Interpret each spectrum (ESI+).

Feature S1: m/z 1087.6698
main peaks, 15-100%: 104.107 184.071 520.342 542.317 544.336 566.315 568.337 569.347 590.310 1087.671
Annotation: Best ion formula, uncertain: C56H101N2O14P2+. Another ion of the same compound would help confirm this. Some main peaks are unassigned, so the spectrum may be mixed. Elutes at 6.6 min.

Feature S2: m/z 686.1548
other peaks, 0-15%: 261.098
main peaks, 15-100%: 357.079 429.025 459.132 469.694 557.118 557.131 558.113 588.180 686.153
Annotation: Losses from the precursor: H3PO4 to 588.180. Elutes at 2.8 min.

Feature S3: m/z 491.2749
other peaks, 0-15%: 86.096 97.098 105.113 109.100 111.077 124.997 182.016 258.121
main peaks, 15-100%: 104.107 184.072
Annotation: Fragments with one fitting formula: 104.107 C5H14NO+, 86.096 C5H12N+. Elutes at 6.8 min.

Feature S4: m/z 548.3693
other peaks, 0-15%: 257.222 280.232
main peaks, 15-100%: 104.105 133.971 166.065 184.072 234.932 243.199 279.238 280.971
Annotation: Best ion formula, uncertain: C28H55NO7P+. Elutes at 7.1 min.

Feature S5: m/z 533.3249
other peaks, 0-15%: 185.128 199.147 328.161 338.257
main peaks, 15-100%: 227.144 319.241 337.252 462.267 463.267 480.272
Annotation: Assigned ions: 462.267 C26H40NO4S+, 227.144 C16H19O+, 185.128 C9H17N2O2+. Likely Taurocholic acid, CC(CCC(=O)NCCS(=O)(=O)O)C1CCC2C3C(O)CC4CC(O)CCC4(C)C3CC(O)C12C or a close isomer (C26H45NO7S, [M+NH4]+). (p = 0.75). Elutes at 4.8 min.

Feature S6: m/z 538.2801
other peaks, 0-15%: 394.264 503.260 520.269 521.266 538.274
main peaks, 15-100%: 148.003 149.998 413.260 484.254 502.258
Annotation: Losses from the precursor: 2 H2O to 502.258. Ion C26H45NNaO7S+, likely [M+Na]+ of C26H45NO7S; structure open. Class: Steroids and steroid derivatives. (p = 0.70). Elutes at 4.4 min.

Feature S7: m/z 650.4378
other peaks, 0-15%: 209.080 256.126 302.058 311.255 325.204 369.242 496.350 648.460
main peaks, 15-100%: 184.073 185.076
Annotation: Main product ions: 209.080 C11H13O4+, 184.073 C5H15NO4P+. Likely the lipid PC 25:1;O (C33H64NO9P, [M+H]+). (p = 0.75). Elutes at 7.9 min.

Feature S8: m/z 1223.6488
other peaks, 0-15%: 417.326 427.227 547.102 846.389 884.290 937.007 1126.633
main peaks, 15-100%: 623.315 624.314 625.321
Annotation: Best ion formula, uncertain: C54H106NaO24P2+. Another ion of the same compound would help confirm this. Some main peaks are unassigned, so the spectrum may be mixed. Elutes at 7.3 min.

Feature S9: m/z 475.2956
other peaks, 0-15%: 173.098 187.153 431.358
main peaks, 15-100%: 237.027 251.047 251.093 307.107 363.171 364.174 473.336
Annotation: Best ion formula, uncertain: C28H44O4P+. Elutes at 8.7 min.

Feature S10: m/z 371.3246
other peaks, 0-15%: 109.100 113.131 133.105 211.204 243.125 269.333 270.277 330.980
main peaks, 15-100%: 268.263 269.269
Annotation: The ion is C21H43N2O3+. This scan alone may not settle the call. (p = 0.97). Elutes at 6.1 min.

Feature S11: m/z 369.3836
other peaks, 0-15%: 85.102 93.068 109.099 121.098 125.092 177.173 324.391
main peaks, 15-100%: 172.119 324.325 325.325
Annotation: Losses from the precursor: C2H7N to 324.325. Peaks explained: 324.325 C21H42NO+, 85.102 C6H13+. Ion C23H49N2O+, likely [M+H]+ of C23H48N2O; structure open. (p = 0.71). Elutes at 8.4 min.
Candidates for C23H48N2O [M+H]+, with the chance of each: Stearamidopropyl dimethylamine, CCCCCCCCCCCCCCCCCC(=O)NCCCN(C)C: 0.46 | N-[3-(dimethylamino)propyl]-16-methylheptadecanamide, CC(C)CCCCCCCCCCCCCCC(=O)NCCCN(C)C: 0.17 | something else: 0.37

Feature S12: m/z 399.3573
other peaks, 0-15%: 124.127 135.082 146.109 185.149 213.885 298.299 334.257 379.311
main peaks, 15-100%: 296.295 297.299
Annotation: Ion C23H47N2O3+, likely [M+H]+ of C23H46N2O3; structure open. (p = 0.90). Elutes at 6.8 min.
Candidates for C23H46N2O3 [M+H]+, with the chance of each: pendecamaine, CCCCCCCCCCCCCCCC(=O)NCCC[N+](C)(C)CC(=O)[O-]: 0.49 | something else: 0.51

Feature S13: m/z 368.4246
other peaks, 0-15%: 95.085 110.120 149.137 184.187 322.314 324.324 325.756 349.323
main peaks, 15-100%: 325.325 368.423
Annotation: Best ion formula, uncertain: C25H54N+. Elutes at 10.0 min.

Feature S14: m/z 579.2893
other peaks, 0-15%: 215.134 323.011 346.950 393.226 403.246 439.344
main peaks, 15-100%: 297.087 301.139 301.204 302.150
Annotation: Best ion formula, uncertain: C32H44NaO8+. This scan alone may not settle the call. (p = 0.78). Elutes at 7.5 min.

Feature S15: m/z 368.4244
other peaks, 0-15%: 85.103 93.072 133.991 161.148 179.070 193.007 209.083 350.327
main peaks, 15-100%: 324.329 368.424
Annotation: Best ion formula, uncertain: C25H54N+. This scan alone may not settle the call. Elutes at 11.0 min.

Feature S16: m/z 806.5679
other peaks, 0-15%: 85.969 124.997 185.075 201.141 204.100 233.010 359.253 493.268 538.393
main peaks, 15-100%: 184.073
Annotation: Best ion formula, uncertain: C46H81NO8P+. (p = 0.85). Elutes at 8.8 min.

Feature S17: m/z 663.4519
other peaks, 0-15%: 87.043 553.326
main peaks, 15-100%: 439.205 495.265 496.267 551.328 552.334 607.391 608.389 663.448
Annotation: Losses from the precursor: C4H8 to 607.391. [M+H]+ of C42H63O4P, probably Tris(2,4-di-tert-butylphenyl)phosphate, CC(C)(C)c1ccc(OP(=O)(Oc2ccc(C(C)(C)C)cc2C(C)(C)C)Oc2ccc(C(C)(C)C)cc2C(C)(C)C)c(C(C)(C)C)c1. (p = 0.80). Elutes at 9.9 min.
Candidates for C42H63O4P [M+H]+, with the chance of each: Tris(2,4-di-tert-butylphenyl)phosphate, CC(C)(C)c1ccc(OP(=O)(Oc2ccc(C(C)(C)C)cc2C(C)(C)C)Oc2ccc(C(C)(C)C)cc2C(C)(C)C)c(C(C)(C)C)c1: 0.80 | something else: 0.20

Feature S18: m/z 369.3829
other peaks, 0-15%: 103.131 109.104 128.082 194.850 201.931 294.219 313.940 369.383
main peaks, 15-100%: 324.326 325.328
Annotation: Losses from the precursor: C2H7N to 324.326. Best ion formula, uncertain: C23H49N2O+. (p = 0.87). Elutes at 7.9 min.
Candidates for C23H48N2O [M+H]+, with the chance of each: Stearamidopropyl dimethylamine, CCCCCCCCCCCCCCCCCC(=O)NCCCN(C)C: 0.46 | N-[3-(dimethylamino)propyl]-16-methylheptadecanamide, CC(C)CCCCCCCCCCCCCCC(=O)NCCCN(C)C: 0.15 | N-[1-(dimethylamino)propan-2-yl]octadecanamide, CCCCCCCCCCCCCCCCCC(=O)NC(C)CN(C)C: 0.05 | something else: 0.34

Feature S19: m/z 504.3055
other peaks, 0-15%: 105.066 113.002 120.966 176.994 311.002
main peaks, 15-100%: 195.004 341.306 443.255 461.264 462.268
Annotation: Peaks explained: 461.264 C21H43NaO7P+, 443.255 C21H41NaO6P+, 341.306 C21H41O3+. A weak lead: LPE 18:0, C23H48NO7P, [M+Na]+. (p = 0.52). Elutes at 7.4 min.

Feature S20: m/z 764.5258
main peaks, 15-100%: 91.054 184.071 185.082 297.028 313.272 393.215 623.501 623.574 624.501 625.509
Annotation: Best ion formula, uncertain: C43H75NO8P+. This scan alone may not settle the call. Elutes at 9.1 min.

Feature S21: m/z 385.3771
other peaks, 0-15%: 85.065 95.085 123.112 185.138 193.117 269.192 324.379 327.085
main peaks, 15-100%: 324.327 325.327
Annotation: Best ion formula, uncertain: C23H49N2O2+. This scan alone may not settle the call. (p = 0.79). Elutes at 7.7 min.
Candidates for C23H48N2O2 [M+H]+, with the chance of each: N,N-dimethyl-3-(octadecanoylamino)propan-1-amine oxide, CCCCCCCCCCCCCCCCCC(=O)NCCC[N+](C)(C)[O-]: 0.13 | something else: 0.87

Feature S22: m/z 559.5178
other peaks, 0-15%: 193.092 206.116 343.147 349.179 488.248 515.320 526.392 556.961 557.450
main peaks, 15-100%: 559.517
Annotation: Best ion formula, uncertain: C34H68N2NaO2+. Another ion of the same compound would help confirm this. Elutes at 10.8 min.

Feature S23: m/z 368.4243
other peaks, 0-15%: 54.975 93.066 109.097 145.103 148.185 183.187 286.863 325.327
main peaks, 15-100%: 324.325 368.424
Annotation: Best ion formula, uncertain: C25H54N+. This scan alone may not settle the call. Some main peaks are unassigned, so the spectrum may be mixed. Elutes at 9.4 min.

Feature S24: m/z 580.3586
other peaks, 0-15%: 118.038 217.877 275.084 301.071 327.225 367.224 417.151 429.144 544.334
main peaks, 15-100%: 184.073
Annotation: Best ion formula, uncertain: C28H55NO9P+. This scan alone may not settle the call. (p = 0.76). Elutes at 7.2 min.

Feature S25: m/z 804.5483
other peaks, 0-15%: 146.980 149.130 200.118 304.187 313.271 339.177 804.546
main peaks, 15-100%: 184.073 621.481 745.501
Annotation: A weak lead: PC 38:7, C46H78NO8P, [M+H]+. This scan alone may not settle the call. (p = 0.56). Elutes at 9.6 min.

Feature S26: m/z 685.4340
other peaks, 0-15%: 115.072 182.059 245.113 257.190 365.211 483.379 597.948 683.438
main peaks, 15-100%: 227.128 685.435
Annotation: The ion is C42H63NaO4P+. Another ion of the same compound would help confirm this. Elutes at 9.7 min.

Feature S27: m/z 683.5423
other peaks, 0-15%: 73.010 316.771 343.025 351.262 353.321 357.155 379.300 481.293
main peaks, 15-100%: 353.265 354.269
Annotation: Best ion formula, uncertain: C38H76NaO8+. This scan alone may not settle the call. (p = 0.80). Elutes at 8.5 min.

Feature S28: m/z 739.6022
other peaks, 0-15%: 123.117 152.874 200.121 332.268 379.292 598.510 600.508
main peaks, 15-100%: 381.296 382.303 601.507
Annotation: The ion is C42H84NaO8+. This scan alone may not settle the call. (p = 0.90). Elutes at 9.3 min.

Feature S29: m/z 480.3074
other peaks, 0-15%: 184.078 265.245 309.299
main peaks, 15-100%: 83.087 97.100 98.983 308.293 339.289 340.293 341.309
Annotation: Losses from the precursor: C2H8NO4P to 339.289. Fragments: 339.289 C21H39O3+, 308.293 C20H38NO+. The ion is C23H47NO7P+. Elutes at 7.0 min.

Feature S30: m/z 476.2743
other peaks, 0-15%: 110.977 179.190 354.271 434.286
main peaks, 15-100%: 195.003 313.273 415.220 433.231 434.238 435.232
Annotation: Fragment formulas: 433.231 C19H39NaO7P+, 415.220 C19H37NaO6P+, 313.273 C19H37O3+, 195.003 C3H9NaO6P+. Likely the lipid LPE 16:0 (C21H44NO7P, [M+Na]+). (p = 0.75). Elutes at 6.8 min.

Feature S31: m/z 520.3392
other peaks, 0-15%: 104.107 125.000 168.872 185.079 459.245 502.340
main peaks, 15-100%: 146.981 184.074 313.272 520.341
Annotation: Peaks explained: 313.272 C19H37O3+, 184.074 C5H15NO4P+, 125.000 C2H6O4P+, 104.107 C5H14NO+. A weak lead: LPC 18:2, C26H50NO7P, [M+H]+. (p = 0.65). Elutes at 6.7 min.

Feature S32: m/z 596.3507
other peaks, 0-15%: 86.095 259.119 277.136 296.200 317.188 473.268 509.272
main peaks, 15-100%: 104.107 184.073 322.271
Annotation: Best ion formula, uncertain: C28H55NO10P+. This scan alone may not settle the call. (p = 0.72). Elutes at 7.0 min.

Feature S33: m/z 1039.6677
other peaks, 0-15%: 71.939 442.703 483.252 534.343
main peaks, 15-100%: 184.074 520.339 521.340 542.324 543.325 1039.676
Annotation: The ion is C52H101N2O14P2+. Another ion of the same compound would help confirm this. Some main peaks are unassigned, so the spectrum may be mixed. Elutes at 6.5 min.

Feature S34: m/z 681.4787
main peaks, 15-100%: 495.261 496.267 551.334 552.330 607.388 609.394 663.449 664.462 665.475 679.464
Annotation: Best ion formula, uncertain: C42H67NO4P+. What was isolated is the M+1 isotope of that ion. Elutes at 9.8 min.

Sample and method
Organism: Mus musculus
MS platform: maXis
Health: healthy
Sex: female
Genotype: specific pathogen free
Extract: ethanol-water (9:1)
Method: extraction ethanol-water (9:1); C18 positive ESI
Dataset: 3D Germ Free and Specific Pathogen Free Mice
